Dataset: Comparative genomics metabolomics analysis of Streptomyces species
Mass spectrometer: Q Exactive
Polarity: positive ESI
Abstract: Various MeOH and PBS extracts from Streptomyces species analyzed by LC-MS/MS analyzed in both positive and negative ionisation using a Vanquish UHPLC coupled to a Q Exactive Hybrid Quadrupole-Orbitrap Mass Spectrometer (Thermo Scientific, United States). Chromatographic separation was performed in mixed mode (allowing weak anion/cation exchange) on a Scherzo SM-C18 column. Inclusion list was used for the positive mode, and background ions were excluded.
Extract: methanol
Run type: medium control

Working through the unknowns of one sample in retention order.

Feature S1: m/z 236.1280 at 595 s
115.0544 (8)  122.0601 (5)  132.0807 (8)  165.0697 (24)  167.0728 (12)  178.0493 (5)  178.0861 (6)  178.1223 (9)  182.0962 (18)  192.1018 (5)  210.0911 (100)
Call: Composition C13H18NO3+; not identified further. This scan alone may not settle the call. Much of the strong signal is not assigned to this ion.

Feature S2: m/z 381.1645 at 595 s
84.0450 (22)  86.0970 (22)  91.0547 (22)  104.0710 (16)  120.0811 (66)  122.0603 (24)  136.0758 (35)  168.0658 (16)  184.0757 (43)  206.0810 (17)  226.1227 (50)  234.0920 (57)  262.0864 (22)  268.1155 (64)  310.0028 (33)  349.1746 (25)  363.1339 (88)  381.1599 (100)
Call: Small ions: 168.0658 C8H10NO3+, 136.0758 C8H10NO+, 122.0603 C7H8NO+, 120.0811 C8H10N+, 104.0710 C4H10NO2+, 91.0547 C7H7+, 86.0970 C5H12N+, 84.0450 C4H6NO+. Commonly read as 136.0758 (tyrosine immonium), 120.0811 (phenylalanine immonium), 91.0547 (benzyl or tropylium), though other structures fit.

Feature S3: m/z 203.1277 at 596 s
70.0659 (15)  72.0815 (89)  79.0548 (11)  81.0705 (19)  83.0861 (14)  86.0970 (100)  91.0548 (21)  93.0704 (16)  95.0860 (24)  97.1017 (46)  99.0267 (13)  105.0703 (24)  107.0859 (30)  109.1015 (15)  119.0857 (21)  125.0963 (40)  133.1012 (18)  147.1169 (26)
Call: Small ions: 125.0963 C8H13O+, 109.1015 C8H13+, 97.1017 C7H13+, 95.0860 C7H11+, 86.0970 C5H12N+, 83.0861 C6H11+, 81.0705 C6H9+. Commonly read as 86.0970 (leucine or isoleucine immonium), though other structures fit.

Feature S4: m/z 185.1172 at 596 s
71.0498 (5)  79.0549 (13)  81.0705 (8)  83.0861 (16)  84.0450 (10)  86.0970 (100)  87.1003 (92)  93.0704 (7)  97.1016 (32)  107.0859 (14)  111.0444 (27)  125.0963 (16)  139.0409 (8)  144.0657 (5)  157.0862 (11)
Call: Losses from the precursor: C2H4 to 157.0862, C2H4O2 to 125.0963. Small ions: 157.0862 C8H13O3+, 125.0963 C8H13O+, 111.0444 C6H7O2+, 107.0859 C8H11+, 97.1016 C7H13+, 93.0704 C7H9+, 83.0861 C6H11+, 81.0705 C6H9+.

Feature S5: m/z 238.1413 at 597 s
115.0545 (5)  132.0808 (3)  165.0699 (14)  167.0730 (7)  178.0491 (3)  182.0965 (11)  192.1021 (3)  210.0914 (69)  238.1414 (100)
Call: Not annotated.

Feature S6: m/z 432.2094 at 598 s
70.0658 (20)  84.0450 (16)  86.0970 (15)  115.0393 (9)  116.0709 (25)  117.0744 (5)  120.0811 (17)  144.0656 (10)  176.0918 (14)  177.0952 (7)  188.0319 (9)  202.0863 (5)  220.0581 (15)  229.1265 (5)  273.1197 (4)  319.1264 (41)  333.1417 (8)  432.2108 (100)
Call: Ion C20H31N3NaO6+, likely [M+Na]+ of C20H31N3O6; structure open. Confidence 0.78.
Peak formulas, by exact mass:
  70.0658 = C4H8N+
  84.0450 = C4H6NO+
  86.0970 = C5H12N+
  115.0393 = C5H7O3+
  116.0709 = C5H10NO2+
  120.0811 = C8H10N+
  144.0656 = C6H10NO3+
  176.0918 = C7H14NO4+
  188.0319 = C8H7NNaO3+
  202.0863 = C12H12NO2+
  220.0581 = C9H11NNaO4+
  319.1264 = C14H20N2NaO5+
  333.1417 = C15H22N2NaO5+ (loss of C5H9NO)
  432.2108 = C20H31N3NaO6+ precursor

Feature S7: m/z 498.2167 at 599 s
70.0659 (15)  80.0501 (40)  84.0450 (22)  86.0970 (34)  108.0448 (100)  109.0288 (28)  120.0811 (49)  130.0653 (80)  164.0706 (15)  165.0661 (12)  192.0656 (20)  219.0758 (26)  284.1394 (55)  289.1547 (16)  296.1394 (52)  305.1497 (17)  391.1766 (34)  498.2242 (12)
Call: Small ions: 130.0653 C9H8N+, 120.0811 C8H10N+, 109.0288 C6H5O2+, 108.0448 C6H6NO+, 86.0970 C5H12N+, 84.0450 C4H6NO+. Commonly read as 130.0653 (indole methylene), 120.0811 (phenylalanine immonium), 86.0970 (leucine or isoleucine immonium), though other structures fit.

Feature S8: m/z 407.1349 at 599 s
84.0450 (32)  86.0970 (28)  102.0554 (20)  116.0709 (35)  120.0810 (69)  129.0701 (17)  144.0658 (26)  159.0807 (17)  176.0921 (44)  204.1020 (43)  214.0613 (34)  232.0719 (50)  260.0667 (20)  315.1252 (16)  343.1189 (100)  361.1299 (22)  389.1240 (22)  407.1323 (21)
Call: Best ion formula, uncertain: C21H19N4O5+. Confidence 0.85.
Peak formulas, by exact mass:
  84.0450 = C4H6NO+
  102.0554 = C4H8NO2+
  116.0709 = C5H10NO2+
  120.0810 = C8H10N+
  129.0701 = C10H9+
  144.0658 = C6H10NO3+
  159.0807 = C11H11O+
  204.1020 = C12H14NO2+
  214.0613 = C11H8N3O2+
  232.0719 = C11H10N3O3+
  260.0667 = C12H10N3O4+
  315.1252 = C19H15N4O+ (loss of C2H4O4)
  343.1189 = C20H15N4O2+ (loss of CH2O2 + H2O)
  361.1299 = C20H17N4O3+ (loss of CH2O2)
  389.1240 = C21H17N4O4+ (loss of H2O)
  407.1323 = C21H19N4O5+ precursor

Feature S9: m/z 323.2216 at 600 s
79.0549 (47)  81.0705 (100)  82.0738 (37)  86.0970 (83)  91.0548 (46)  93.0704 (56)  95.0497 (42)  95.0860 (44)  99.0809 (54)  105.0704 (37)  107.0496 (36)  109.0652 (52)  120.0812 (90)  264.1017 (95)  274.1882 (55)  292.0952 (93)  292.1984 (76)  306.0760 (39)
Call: Small ions: 120.0812 C8H10N+, 109.0652 C7H9O+, 107.0496 C7H7O+, 105.0704 C8H9+, 99.0809 C6H11O+, 95.0860 C7H11+, 95.0497 C6H7O+, 93.0704 C7H9+, 91.0548 C7H7+, 86.0970 C5H12N+, 81.0705 C6H9+, 79.0549 C6H7+. Commonly read as 120.0812 (phenylalanine immonium), 91.0548 (benzyl or tropylium), 86.0970 (leucine or isoleucine immonium), though other structures fit.

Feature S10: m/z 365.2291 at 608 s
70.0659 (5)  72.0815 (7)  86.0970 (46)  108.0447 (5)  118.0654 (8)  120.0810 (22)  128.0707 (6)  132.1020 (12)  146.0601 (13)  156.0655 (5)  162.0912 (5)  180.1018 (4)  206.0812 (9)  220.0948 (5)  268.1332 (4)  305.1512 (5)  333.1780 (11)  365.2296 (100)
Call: Small ions: 162.0912 C10H12NO+, 156.0655 C7H10NO3+, 132.1020 C6H14NO2+, 128.0707 C6H10NO2+, 120.0810 C8H10N+, 118.0654 C8H8N+, 108.0447 C6H6NO+, 86.0970 C5H12N+. Commonly read as 120.0810 (phenylalanine immonium), 86.0970 (leucine or isoleucine immonium), though other structures fit.

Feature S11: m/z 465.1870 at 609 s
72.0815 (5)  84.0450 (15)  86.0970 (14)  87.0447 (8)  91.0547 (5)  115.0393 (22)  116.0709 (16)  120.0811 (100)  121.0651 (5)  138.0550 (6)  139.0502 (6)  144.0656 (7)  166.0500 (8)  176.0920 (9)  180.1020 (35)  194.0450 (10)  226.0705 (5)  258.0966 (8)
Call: Candidate ion formulas, none certain: C22H29N2O9+, score 0.61. The first would be C22H28N2O9 as [M+H]+. If C22H29N2O9+: peaks explained: 226.0705 C10H12NO5+, 194.0450 C9H8NO4+, 180.1020 C10H14NO2+, 176.0920 C7H14NO4+, 166.0500 C8H8NO3+, 144.0656 C6H10NO3+, 139.0502 C6H7N2O2+, 138.0550 C7H8NO2+, 121.0651 C8H9O+, 120.0811 C8H10N+, 116.0709 C5H10NO2+, 115.0393 C5H7O3+, 91.0547 C7H7+, 87.0447 C4H7O2+, 86.0970 C5H12N+, 84.0450 C4H6NO+, 72.0815 C4H10N+.

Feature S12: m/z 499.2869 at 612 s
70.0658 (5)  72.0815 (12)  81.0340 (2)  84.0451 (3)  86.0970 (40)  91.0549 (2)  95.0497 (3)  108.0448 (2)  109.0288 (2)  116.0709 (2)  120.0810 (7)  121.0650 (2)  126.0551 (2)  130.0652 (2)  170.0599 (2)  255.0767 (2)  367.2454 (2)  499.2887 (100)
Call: Small ions: 120.0810 C8H10N+, 116.0709 C5H10NO2+, 108.0448 C6H6NO+, 95.0497 C6H7O+, 86.0970 C5H12N+. Commonly read as 120.0810 (phenylalanine immonium), 86.0970 (leucine or isoleucine immonium), though other structures fit.

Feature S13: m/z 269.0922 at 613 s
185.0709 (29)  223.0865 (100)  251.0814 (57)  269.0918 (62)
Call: [M+H]+ of C15H12N2O3; best candidate, uncertain: 4-oxo-4-(9H-pyrido[3,4-b]indol-1-yl)butanoic acid, O=C(O)CCC(=O)c1nccc2c1[nH]c1ccccc12. Confidence 0.54.
Candidates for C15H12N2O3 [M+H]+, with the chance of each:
  4-oxo-4-(9H-pyrido[3,4-b]indol-1-yl)butanoic acid, O=C(O)CCC(=O)c1nccc2c1[nH]c1ccccc12 54%
  not listed 46%
Peak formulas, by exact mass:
  185.0709 = C11H9N2O+ (loss of C4H4O2)
  223.0865 = C14H11N2O+ (loss of CH2O2)
  251.0814 = C15H11N2O2+ (loss of H2O)
  269.0918 = C15H13N2O3+ precursor

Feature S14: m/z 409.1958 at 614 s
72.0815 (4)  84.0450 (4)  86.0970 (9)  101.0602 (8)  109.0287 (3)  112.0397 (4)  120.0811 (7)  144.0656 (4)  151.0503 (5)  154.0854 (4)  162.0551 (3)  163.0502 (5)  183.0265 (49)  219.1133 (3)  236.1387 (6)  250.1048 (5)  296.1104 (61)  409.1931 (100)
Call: Small ions: 163.0502 C8H7N2O2+, 144.0656 C6H10NO3+, 120.0811 C8H10N+, 112.0397 C5H6NO2+, 101.0602 C5H9O2+, 86.0970 C5H12N+, 84.0450 C4H6NO+.

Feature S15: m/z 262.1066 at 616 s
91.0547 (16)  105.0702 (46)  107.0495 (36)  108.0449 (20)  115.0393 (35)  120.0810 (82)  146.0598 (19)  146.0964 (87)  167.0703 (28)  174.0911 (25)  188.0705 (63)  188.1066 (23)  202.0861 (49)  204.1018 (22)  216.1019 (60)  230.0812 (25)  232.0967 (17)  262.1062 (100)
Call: Losses from the precursor: CH4O to 230.0812, CH2O2 to 216.1019, C2H4O2 to 202.0861, C2H2O3 to 188.1066. Candidate ion formulas, none certain: C14H16NO4+, score 0.88. The first would be C14H15NO4 as [M+H]+. If C14H16NO4+: fragment formulas: 232.0967 C13H14NO3+, 230.0812 C13H12NO3+, 216.1019 C13H14NO2+, 204.1018 C12H14NO2+, 202.0861 C12H12NO2+, 188.1066 C12H14NO+, 188.0705 C11H10NO2+, 174.0911 C11H12NO+, 167.0703 C9H11O3+, 146.0964 C10H12N+, 146.0598 C9H8NO+, 120.0810 C8H10N+, 115.0393 C5H7O3+, 108.0449 C6H6NO+, 107.0495 C7H7O+, 105.0702 C8H9+, 91.0547 C7H7+.

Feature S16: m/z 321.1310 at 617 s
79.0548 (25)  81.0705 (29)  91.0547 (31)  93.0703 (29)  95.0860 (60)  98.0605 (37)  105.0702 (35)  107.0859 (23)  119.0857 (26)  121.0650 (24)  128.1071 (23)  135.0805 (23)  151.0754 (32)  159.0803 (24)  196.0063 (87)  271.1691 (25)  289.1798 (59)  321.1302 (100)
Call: Small ions: 159.0803 C11H11O+, 135.0805 C9H11O+, 128.1071 C7H14NO+, 121.0650 C8H9O+, 119.0857 C9H11+, 107.0859 C8H11+, 105.0702 C8H9+, 98.0605 C5H8NO+, 95.0860 C7H11+, 93.0703 C7H9+, 91.0547 C7H7+, 81.0705 C6H9+, 79.0548 C6H7+. Commonly read as 91.0547 (benzyl or tropylium), though other structures fit.

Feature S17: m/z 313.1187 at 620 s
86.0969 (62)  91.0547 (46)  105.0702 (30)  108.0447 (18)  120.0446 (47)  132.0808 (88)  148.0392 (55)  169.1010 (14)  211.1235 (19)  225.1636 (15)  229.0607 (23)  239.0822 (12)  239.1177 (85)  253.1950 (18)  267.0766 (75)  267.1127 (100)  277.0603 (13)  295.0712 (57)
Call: Ion C17H17N2O4+, likely [M+H]+ of C17H16N2O4; structure open. This scan alone may not settle the call. Confidence 0.79.
Peak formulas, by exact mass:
  91.0547 = C7H7+
  105.0702 = C8H9+
  108.0447 = C6H6NO+
  120.0446 = C7H6NO+
  132.0808 = C9H10N+
  148.0392 = C8H6NO2+
  169.1010 = C13H13+
  211.1235 = C14H15N2+
  229.0607 = C12H9N2O3+ (loss of C5H8O)
  239.0822 = C14H11N2O2+ (loss of C3H6O2)
  239.1177 = C15H15N2O+ (loss of C2H2O3)
  267.0766 = C15H11N2O3+ (loss of C2H6O)
  267.1127 = C16H15N2O2+ (loss of CH2O2)

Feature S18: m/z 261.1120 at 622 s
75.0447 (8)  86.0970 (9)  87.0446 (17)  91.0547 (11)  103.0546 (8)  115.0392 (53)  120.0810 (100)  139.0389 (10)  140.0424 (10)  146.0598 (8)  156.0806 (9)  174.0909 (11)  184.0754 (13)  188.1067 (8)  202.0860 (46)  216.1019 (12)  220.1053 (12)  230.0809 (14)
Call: Small ions: 156.0806 C11H10N+, 139.0389 C7H7O3+, 120.0810 C8H10N+, 115.0392 C5H7O3+, 103.0546 C8H7+, 91.0547 C7H7+, 87.0446 C4H7O2+, 86.0970 C5H12N+, 75.0447 C3H7O2+. Commonly read as 120.0810 (phenylalanine immonium), though other structures fit.

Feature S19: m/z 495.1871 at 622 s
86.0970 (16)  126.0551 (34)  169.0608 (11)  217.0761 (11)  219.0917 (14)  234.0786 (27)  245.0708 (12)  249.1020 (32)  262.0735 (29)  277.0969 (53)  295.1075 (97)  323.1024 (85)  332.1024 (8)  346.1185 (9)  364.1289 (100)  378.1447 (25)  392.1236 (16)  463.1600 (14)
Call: Small ions: 169.0608 C7H9N2O3+, 126.0551 C6H8NO2+, 86.0970 C5H12N+. Commonly read as 86.0970 (leucine or isoleucine immonium), though other structures fit.

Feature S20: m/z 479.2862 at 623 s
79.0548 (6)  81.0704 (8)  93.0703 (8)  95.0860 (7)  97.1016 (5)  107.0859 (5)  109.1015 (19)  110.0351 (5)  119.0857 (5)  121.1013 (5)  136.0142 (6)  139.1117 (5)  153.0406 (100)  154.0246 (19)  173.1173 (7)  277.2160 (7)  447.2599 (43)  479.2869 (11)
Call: Best ion formula, uncertain: C24H39N4O6+. Confidence 0.80.
Peak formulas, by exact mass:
  79.0548 = C6H7+
  81.0704 = C6H9+
  93.0703 = C7H9+
  95.0860 = C7H11+
  97.1016 = C7H13+
  107.0859 = C8H11+
  109.1015 = C8H13+
  110.0351 = C4H4N3O+
  119.0857 = C9H11+
  121.1013 = C9H13+
  139.1117 = C9H15O+
  154.0246 = C5H4N3O3+
  173.1173 = C9H17O3+
  277.2160 = C18H29O2+
  447.2599 = C23H35N4O5+ (loss of CH4O)
  479.2869 = C24H39N4O6+ precursor

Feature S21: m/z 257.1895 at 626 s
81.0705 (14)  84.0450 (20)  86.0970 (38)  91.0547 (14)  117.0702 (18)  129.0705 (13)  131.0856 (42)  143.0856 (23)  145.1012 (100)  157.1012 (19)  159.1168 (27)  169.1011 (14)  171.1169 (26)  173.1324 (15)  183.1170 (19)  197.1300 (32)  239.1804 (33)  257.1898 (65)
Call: Losses from the precursor: H2O to 239.1804. Small ions: 173.1324 C13H17+, 171.1169 C13H15+, 169.1011 C13H13+, 159.1168 C12H15+, 157.1012 C12H13+, 145.1012 C11H13+, 143.0856 C11H11+, 131.0856 C10H11+, 129.0705 C10H9+, 117.0702 C9H9+, 91.0547 C7H7+, 81.0705 C6H9+.

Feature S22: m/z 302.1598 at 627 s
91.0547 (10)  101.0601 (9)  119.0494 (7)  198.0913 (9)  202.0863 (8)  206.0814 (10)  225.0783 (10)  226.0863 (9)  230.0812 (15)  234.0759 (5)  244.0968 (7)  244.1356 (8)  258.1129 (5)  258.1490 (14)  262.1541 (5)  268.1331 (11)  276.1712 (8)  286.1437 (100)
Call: Small ions: 101.0601 C5H9O2+, 91.0547 C7H7+.

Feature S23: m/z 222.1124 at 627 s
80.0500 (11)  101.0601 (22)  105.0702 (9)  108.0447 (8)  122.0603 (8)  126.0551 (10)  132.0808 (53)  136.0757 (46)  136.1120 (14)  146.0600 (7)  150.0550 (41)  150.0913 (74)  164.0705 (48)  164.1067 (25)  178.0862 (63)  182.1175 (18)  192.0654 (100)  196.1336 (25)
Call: Ion C12H16NO3+, likely [M+H]+ of C12H15NO3; structure open. Confidence 0.84.
Peak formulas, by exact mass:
  80.0500 = C5H6N+
  101.0601 = C5H9O2+
  105.0702 = C8H9+
  108.0447 = C6H6NO+
  122.0603 = C7H8NO+
  126.0551 = C6H8NO2+ (loss of C6H8O)
  132.0808 = C9H10N+ (loss of C3H6O3)
  136.0757 = C8H10NO+ (loss of C4H6O2)
  136.1120 = C9H14N+ (loss of C3H2O3)
  146.0600 = C9H8NO+ (loss of C3H8O2)
  150.0550 = C8H8NO2+ (loss of C4H8O)
  150.0913 = C9H12NO+ (loss of C3H4O2)
  164.0705 = C9H10NO2+ (loss of C3H6O)
  164.1067 = C10H14NO+ (loss of C2H2O2)
  178.0862 = C10H12NO2+ (loss of C2H4O)
  192.0654 = C10H10NO3+ (loss of C2H6)

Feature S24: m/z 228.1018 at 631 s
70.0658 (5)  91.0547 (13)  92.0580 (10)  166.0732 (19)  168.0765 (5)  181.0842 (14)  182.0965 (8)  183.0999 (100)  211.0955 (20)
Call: Best ion formula, uncertain: C14H14NO2+. The call may need more than this one scan. Much of the strong signal is not assigned to this ion.

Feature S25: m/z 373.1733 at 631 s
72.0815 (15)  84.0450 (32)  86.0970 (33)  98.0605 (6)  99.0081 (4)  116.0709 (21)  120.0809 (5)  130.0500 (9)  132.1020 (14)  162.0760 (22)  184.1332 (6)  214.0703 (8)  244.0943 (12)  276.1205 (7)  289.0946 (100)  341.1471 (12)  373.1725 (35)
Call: Losses from the precursor: CH4O to 341.1471. Small ions: 132.1020 C6H14NO2+, 130.0500 C5H8NO3+, 116.0709 C5H10NO2+, 98.0605 C5H8NO+, 86.0970 C5H12N+, 84.0450 C4H6NO+. Commonly read as 86.0970 (leucine or isoleucine immonium), 84.0450 (glutamate or glutamine fragment), though other structures fit. Candidate ion formulas, none certain: C18H26N2NaO5+, score 0.11.
